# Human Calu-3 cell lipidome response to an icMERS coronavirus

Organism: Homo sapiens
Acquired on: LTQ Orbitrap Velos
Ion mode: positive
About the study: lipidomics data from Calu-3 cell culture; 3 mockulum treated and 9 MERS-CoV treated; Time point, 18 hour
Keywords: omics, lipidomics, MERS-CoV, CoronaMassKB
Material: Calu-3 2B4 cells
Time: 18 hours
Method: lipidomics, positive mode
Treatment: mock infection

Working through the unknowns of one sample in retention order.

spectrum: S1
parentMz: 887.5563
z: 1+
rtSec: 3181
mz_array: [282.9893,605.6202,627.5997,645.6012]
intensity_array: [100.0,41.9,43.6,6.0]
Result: Best ion formula, uncertain: C45H85NaO13P+. This scan alone may not settle the call.

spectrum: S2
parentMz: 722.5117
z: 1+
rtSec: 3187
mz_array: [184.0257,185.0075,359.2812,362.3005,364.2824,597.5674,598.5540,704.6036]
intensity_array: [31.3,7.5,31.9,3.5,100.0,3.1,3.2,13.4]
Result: Best ion formula, uncertain: C41H73NO7P+. Likely class: Glycerophospholipids. This scan alone may not settle the call. (p = 0.75).
Peak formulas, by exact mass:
- 359.2812 = C23H37NO2+•
- 364.2824 = C22H38NO3+

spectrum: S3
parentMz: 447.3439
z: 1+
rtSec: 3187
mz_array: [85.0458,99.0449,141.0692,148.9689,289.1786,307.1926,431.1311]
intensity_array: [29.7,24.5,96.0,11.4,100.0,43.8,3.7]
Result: Best ion formula, uncertain: C28H47O4+. This scan alone may not settle the call. (p = 0.69).
Peak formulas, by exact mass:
- 141.0692 = C11H9+
- 289.1786 = C18H25O3+

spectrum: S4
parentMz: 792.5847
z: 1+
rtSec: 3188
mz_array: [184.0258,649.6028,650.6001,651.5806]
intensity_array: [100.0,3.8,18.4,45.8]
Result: Best ion formula, uncertain: C46H83NO7P+.

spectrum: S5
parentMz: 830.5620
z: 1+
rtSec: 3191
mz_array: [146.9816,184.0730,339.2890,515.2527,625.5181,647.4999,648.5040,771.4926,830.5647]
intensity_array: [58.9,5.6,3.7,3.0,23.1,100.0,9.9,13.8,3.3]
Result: Likely formula C46H82NO8P ([M+Na]+, ion C46H82NNaO8P+). Likely class: Glycerophospholipids. (p = 0.78).
Peak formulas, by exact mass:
- 146.9816 = C2H5NaO4P+
- 771.4926 = C43H73NaO8P+
- 830.5647 = C46H82NNaO8P+ precursor

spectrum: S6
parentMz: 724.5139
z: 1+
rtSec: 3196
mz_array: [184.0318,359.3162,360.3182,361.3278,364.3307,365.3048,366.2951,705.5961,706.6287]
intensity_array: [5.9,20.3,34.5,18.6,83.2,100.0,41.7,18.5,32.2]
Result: Best ion formula, uncertain: C41H73NO7P+. What was isolated is the M+2 isotope of that ion.

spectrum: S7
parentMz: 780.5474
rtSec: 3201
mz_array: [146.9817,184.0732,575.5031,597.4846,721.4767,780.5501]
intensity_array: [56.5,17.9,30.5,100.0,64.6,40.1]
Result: Likely formula C42H80NO8P ([M+Na]+, ion C42H80NNaO8P+). Likely class: Glycerophospholipids. (p = 0.83).
Peak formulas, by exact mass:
- 146.9817 = C2H5NaO4P+
- 575.5031 = C37H67O4+
- 721.4767 = C39H71NaO8P+
- 780.5501 = C42H80NNaO8P+ precursor

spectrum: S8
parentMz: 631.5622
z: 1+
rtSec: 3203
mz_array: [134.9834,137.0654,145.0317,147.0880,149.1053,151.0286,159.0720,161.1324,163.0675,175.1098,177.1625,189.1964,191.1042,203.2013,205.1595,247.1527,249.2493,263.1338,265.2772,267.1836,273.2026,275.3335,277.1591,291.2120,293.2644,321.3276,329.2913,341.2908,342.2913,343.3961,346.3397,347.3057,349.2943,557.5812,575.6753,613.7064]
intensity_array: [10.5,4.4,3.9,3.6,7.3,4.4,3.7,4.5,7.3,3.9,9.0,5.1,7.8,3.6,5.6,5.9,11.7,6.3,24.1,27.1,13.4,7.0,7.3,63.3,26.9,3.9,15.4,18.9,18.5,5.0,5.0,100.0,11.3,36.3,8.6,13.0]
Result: Ion formula C41H75O4+; adduct and structure open. This scan alone may not settle the call.
